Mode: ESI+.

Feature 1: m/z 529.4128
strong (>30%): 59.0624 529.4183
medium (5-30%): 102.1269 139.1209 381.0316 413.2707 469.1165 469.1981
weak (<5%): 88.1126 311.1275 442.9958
Low-mass fragments fit 102.1269 C6H16N+, 88.1126 C5H14N+. No confident formula. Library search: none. Eluted at 839 s.

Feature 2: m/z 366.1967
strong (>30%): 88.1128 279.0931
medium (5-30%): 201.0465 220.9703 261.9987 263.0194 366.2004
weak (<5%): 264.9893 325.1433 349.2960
Low-mass fragments fit 88.1128 C5H14N+. Ranked ion formulas (unconfirmed): C24H29ClN+ (score 0.16, explains 60%). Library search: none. Eluted at 853 s.

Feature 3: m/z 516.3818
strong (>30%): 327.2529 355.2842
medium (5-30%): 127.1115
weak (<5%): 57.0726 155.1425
Ranked ion formulas (unconfirmed): C28H55NO5P+ (score 0.12, explains 94%). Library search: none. Eluted at 955 s.

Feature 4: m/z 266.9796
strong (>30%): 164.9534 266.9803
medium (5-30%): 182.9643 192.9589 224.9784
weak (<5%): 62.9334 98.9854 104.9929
Reads as inorganic or metal-containing ion. Eluted at 842 s.

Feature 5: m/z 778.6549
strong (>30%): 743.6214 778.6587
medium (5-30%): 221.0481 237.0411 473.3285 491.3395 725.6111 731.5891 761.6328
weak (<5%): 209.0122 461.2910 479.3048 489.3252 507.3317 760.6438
Losses from the precursor: NH3 to 761.6328, H2O + NH3 to 743.6214. No confident formula. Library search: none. Eluted at 860 s.

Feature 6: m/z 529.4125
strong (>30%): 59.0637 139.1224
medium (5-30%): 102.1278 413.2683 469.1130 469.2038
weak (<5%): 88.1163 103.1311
Low-mass fragments fit 139.1224 C8H15N2+, 102.1278 C6H16N+. No confident formula. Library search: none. Eluted at 880 s.

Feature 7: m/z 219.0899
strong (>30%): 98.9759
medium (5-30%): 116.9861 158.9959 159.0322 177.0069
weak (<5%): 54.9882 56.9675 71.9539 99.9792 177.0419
Reads as metal adduct ion. Eluted at 1112 s.

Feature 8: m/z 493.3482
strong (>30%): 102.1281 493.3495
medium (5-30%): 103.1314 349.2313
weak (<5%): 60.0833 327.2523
Low-mass fragments fit 102.1281 C6H16N+. Ranked ion formulas (unconfirmed): C24H49N2O8+ (score 0.16, explains 65%). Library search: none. Eluted at 1048 s.

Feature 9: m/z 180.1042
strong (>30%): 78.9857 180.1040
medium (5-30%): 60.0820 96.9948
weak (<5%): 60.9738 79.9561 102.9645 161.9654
Ranked ion formulas (unconfirmed): C7H18NO2S+ (score 0.17, explains 43%). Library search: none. Eluted at 1086 s.

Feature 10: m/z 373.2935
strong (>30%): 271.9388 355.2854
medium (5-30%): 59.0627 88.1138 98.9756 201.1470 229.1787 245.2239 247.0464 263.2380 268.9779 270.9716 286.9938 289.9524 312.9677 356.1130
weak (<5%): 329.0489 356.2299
Tentative composition C21H41O5+. Eluted at 989 s.

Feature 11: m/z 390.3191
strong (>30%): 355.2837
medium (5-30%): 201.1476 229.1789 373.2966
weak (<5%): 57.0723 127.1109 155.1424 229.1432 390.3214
Tentative composition C21H44NO5+. Eluted at 1038 s.
Peak formulas, by exact mass: m/z 201.1476 C11H21O3+ | m/z 229.1789 C13H25O3+ | m/z 355.2837 C21H39O4+ | m/z 373.2966 C21H41O5+ | m/z 390.3214 C21H44NO5+ precursor

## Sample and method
Organism or sample type: Homo sapiens
Method: positive mode
Clinical group: proliferative diabetic retinopathy
Material: vitreous body
Dataset: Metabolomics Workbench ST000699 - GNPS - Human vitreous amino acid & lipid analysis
